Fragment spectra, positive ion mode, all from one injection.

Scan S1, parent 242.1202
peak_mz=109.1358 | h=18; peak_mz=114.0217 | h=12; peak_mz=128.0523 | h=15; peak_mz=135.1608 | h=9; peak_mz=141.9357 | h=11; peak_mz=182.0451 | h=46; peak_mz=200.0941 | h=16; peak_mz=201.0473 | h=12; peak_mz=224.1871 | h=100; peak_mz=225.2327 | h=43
Best ion formula, uncertain: C12H20NO2S+. A better scan would help confirm this. Some main peaks are unassigned, so the spectrum may be mixed. tR 2.4 min.

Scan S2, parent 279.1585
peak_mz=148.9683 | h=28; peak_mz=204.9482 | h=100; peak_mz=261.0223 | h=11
The ion is C16H23O4+. A better scan would help confirm this. Some main peaks are unassigned, so the spectrum may be mixed. tR 2.1 min.

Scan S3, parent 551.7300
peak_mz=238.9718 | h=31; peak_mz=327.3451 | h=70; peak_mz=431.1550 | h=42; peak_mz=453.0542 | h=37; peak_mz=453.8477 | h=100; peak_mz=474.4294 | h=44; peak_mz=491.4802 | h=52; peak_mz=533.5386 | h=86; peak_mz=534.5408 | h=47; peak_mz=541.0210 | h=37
Likely inorganic or metal-containing ion. A better scan would help confirm this. tR 1.7 min.

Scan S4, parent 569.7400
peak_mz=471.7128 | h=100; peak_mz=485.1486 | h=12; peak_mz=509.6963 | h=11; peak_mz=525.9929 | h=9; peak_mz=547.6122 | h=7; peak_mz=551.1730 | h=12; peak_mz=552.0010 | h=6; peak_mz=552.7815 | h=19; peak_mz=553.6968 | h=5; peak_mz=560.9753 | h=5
Likely inorganic or metal-containing ion. A better scan would help confirm this. tR 2.7 min.

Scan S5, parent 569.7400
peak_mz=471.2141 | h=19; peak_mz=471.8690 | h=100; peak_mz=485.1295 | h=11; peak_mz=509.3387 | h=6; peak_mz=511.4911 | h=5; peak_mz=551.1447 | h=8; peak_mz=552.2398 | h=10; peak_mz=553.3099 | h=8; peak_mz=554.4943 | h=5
Likely inorganic or metal-containing ion. A better scan would help confirm this. tR 1.2 min.

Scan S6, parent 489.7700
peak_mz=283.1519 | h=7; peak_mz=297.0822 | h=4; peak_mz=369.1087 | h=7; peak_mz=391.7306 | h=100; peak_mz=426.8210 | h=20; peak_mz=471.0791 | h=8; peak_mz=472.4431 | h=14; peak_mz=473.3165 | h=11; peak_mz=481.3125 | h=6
Likely inorganic or metal-containing ion. A better scan would help confirm this. tR 0.5 min.

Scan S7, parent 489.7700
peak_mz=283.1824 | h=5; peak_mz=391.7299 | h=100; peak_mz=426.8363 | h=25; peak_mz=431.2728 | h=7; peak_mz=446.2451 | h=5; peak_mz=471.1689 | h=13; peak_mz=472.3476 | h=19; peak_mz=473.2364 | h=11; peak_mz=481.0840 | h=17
Likely inorganic or metal-containing ion. A better scan would help confirm this. tR 0.9 min.

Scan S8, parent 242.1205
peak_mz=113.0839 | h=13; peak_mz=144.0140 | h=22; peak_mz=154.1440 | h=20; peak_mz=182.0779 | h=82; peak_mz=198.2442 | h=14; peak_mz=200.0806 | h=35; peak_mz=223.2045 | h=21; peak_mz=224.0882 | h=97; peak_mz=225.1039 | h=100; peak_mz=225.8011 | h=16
Best ion formula, uncertain: C12H20NO2S+. A better scan would help confirm this. Some main peaks are unassigned, so the spectrum may be mixed. tR 0.8 min.

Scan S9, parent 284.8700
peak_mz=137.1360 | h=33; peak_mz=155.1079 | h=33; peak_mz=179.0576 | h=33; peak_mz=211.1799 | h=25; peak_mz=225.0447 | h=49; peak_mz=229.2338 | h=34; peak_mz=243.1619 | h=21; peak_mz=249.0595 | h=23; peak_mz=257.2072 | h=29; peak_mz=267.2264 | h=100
Likely inorganic or metal-containing ion. A better scan would help confirm this. tR 1.9 min.

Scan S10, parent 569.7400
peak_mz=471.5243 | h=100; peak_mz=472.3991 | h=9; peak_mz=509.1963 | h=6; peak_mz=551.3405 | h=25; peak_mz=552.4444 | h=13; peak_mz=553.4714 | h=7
Likely inorganic or metal-containing ion. A better scan would help confirm this. tR 2.2 min.

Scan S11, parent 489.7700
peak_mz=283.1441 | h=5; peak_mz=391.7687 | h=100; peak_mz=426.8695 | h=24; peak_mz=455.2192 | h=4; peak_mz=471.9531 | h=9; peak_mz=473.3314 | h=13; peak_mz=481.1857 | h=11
Likely inorganic or metal-containing ion. A better scan would help confirm this. tR 0.1 min.

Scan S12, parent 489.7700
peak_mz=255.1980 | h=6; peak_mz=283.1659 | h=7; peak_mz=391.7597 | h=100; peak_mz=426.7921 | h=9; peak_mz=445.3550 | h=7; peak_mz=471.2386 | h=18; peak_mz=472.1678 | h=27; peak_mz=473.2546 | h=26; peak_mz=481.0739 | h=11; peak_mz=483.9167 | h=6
Likely inorganic or metal-containing ion. A better scan would help confirm this. tR 2.3 min.

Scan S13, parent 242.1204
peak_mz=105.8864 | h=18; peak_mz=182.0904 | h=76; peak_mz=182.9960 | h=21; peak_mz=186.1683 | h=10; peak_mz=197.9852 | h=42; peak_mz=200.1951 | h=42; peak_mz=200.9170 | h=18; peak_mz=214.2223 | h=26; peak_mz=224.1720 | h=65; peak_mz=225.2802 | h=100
Best ion formula, uncertain: C12H20NO2S+. A better scan would help confirm this. Some main peaks are unassigned, so the spectrum may be mixed. tR 1.6 min.

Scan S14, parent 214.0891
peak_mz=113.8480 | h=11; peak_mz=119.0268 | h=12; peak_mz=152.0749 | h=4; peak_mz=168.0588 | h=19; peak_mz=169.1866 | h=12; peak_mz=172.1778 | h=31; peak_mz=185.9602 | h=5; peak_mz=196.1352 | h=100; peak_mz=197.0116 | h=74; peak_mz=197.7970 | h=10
Best ion formula, uncertain: C10H16NO2S+. A better scan would help confirm this. Some main peaks are unassigned, so the spectrum may be mixed. tR 0.2 min.

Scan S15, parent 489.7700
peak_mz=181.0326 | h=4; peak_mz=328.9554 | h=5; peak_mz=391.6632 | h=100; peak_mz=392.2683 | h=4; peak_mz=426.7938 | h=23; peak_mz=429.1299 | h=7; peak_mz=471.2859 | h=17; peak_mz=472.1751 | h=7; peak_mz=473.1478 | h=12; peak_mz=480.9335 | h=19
Likely inorganic or metal-containing ion. A better scan would help confirm this. tR 1.5 min.

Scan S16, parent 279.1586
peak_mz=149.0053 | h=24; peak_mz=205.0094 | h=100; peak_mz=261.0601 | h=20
Best ion formula, uncertain: C16H23O4+. A better scan would help confirm this. Some main peaks are unassigned, so the spectrum may be mixed. tR 0.2 min.

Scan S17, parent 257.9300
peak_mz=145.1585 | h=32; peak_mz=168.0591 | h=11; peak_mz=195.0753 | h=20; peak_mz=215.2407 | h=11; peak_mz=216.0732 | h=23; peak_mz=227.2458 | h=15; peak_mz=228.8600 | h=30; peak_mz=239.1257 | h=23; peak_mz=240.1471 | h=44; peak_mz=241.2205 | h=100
Unassigned. tR 2.6 min.

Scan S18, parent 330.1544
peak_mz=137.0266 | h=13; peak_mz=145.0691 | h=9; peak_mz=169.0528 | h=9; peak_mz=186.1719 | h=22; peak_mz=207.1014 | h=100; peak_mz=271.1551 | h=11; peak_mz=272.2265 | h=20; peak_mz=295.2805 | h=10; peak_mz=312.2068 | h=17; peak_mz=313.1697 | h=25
Formula candidates: C15H24NO7+ (score 0.14, explains 40%). tR 1.5 min.

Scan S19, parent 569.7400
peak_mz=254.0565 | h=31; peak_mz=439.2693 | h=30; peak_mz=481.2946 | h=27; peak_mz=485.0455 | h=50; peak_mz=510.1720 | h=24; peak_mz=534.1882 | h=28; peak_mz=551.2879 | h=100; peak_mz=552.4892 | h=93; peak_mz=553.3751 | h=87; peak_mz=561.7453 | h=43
Likely inorganic or metal-containing ion. A better scan would help confirm this. tR 1.6 min.

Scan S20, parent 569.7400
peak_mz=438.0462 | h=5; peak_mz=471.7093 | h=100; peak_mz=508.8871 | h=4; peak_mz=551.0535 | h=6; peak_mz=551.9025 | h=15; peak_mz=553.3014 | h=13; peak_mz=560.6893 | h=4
Likely inorganic or metal-containing ion. A better scan would help confirm this. tR 0.6 min.

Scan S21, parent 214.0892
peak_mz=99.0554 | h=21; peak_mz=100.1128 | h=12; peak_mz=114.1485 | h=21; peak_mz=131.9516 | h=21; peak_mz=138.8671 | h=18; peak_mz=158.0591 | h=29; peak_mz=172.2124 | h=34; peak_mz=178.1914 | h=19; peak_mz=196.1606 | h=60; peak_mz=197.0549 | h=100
Low-mass fragments fit 100.1128 C6H14N+. tR 1.5 min.

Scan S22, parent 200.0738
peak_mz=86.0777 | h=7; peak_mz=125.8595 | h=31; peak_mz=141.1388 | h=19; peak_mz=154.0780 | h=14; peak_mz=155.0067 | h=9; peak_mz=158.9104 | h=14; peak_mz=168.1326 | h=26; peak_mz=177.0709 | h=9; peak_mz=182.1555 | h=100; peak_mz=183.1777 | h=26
Best ion formula, uncertain: C9H14NO2S+. Possibly formed in the source. Some main peaks are unassigned, so the spectrum may be mixed. tR 2.6 min.

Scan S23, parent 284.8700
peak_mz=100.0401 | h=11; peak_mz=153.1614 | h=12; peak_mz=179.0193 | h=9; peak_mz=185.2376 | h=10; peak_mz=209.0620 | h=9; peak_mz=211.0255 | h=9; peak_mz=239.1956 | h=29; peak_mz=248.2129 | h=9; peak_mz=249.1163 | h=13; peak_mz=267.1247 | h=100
Likely inorganic or metal-containing ion. A better scan would help confirm this. tR 1.2 min.

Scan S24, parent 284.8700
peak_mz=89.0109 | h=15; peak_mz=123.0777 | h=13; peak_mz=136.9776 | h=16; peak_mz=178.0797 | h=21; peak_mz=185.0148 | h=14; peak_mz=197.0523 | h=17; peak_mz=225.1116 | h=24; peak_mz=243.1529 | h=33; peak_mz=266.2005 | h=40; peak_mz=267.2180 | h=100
Likely inorganic or metal-containing ion. A better scan would help confirm this. tR 2.5 min.

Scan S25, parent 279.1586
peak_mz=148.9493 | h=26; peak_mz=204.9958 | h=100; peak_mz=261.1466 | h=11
Best ion formula, uncertain: C16H23O4+. A better scan would help confirm this. Some main peaks are unassigned, so the spectrum may be mixed. tR 1.1 min.

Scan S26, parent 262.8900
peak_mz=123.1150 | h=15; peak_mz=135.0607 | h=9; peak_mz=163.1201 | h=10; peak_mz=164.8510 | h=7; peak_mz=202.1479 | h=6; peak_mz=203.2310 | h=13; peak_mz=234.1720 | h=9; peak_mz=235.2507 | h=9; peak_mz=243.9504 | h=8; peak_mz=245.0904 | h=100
Likely inorganic or metal-containing ion. A better scan would help confirm this. tR 2.5 min.

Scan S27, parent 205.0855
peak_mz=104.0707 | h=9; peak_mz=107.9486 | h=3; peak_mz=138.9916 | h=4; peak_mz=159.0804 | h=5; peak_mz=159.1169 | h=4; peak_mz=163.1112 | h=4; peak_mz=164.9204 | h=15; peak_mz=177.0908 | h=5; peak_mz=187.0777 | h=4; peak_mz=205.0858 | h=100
Best ion formula, uncertain: C12H13O3+. tR 2.1 min.

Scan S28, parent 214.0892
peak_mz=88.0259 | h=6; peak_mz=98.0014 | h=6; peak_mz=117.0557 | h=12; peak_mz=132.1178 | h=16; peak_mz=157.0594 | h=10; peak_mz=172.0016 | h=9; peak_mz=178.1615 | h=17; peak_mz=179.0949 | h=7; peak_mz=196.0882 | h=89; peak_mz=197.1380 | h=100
Best ion formula, uncertain: C10H16NO2S+. A better scan would help confirm this. Some main peaks are unassigned, so the spectrum may be mixed. tR 0.8 min.

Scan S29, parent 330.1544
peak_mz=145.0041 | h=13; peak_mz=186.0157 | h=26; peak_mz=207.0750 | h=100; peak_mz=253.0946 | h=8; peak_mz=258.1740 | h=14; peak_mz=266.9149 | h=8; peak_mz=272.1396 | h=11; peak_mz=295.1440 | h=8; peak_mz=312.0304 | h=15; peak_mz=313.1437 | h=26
Formula candidates: C15H24NO7+ (score 0.09, explains 37%). tR 0.3 min.

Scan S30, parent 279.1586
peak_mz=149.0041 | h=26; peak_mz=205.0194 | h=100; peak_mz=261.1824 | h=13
Best ion formula, uncertain: C16H23O4+. A better scan would help confirm this. Some main peaks are unassigned, so the spectrum may be mixed. tR 1.7 min.

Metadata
MS platform: LTQ Velos ETD
Method: LC-MS/MS lipidomics positive mode
Run type: blank
Data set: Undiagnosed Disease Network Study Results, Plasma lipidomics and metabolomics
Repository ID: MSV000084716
